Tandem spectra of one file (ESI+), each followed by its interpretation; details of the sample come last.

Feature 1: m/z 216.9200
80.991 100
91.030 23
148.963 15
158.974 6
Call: Reads as inorganic or metal-containing ion. A better scan would help confirm this. Retention time: 109 s.

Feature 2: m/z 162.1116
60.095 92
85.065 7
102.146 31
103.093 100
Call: Best ion formula, uncertain: C7H16NO3+. A better scan would help confirm this. Some main peaks are unassigned, so the spectrum may be mixed. Retention time: 115 s.

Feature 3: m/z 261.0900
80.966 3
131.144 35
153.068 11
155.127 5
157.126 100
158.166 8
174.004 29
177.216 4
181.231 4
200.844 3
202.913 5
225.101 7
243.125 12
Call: Best ion formula, uncertain: C8H18N2NaO4S+. A better scan would help confirm this. Some main peaks are unassigned, so the spectrum may be mixed. Retention time: 114 s.

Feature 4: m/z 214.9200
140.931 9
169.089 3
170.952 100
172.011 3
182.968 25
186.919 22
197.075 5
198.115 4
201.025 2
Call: Reads as inorganic or metal-containing ion. A better scan would help confirm this. Retention time: 101 s.

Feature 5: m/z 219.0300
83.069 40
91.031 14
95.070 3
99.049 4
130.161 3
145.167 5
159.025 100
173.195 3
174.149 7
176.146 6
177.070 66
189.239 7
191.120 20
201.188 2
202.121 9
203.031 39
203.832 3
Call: Reads as inorganic or metal-containing ion. A better scan would help confirm this. Retention time: 115 s.

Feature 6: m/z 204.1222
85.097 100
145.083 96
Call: The ion is C9H18NO4+. A better scan would help confirm this. Some main peaks are unassigned, so the spectrum may be mixed. Retention time: 123 s.

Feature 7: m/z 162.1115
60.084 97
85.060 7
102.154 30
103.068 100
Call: Best ion formula, uncertain: C7H16NO3+. A better scan would help confirm this. Some main peaks are unassigned, so the spectrum may be mixed. Retention time: 114 s.

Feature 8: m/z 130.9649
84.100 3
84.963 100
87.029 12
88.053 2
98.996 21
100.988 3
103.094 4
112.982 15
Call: Reads as inorganic or metal-containing ion. A better scan would help confirm this. Retention time: 91 s.

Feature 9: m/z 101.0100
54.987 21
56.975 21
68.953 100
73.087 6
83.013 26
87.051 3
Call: Reads as inorganic or metal-containing ion. Retention time: 92 s.

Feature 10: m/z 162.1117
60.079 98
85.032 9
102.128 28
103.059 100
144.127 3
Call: The ion is C7H16NO3+. A better scan would help confirm this. Some main peaks are unassigned, so the spectrum may be mixed. Retention time: 118 s.

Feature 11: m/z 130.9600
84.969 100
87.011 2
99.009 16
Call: Reads as inorganic or metal-containing ion. A better scan would help confirm this. Retention time: 102 s.

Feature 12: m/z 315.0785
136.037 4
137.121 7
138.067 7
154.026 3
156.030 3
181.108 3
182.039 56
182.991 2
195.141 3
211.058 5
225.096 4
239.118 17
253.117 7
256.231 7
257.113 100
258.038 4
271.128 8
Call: Best ion formula, uncertain: C10H16N2NaO8+. A better scan would help confirm this. Some main peaks are unassigned, so the spectrum may be mixed. Retention time: 116 s.

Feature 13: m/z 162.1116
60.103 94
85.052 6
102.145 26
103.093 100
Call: Best ion formula, uncertain: C7H16NO3+. A better scan would help confirm this. Some main peaks are unassigned, so the spectrum may be mixed. Retention time: 114 s.

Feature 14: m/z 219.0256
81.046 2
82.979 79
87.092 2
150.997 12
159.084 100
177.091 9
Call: Reads as inorganic or metal-containing ion. A better scan would help confirm this. Retention time: 111 s.

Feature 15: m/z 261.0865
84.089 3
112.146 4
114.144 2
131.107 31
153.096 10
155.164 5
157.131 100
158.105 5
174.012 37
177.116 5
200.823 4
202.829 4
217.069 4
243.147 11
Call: Best ion formula, uncertain: C8H18N2NaO4S+. Retention time: 110 s.

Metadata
Organism or sample type: Homo sapiens
Mass spectrometer: LTQ Orbitrap Velos (Thermo Scientific)
Study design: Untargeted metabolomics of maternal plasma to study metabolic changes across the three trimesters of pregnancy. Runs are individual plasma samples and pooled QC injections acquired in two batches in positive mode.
Run details: material: maternal plasma
Data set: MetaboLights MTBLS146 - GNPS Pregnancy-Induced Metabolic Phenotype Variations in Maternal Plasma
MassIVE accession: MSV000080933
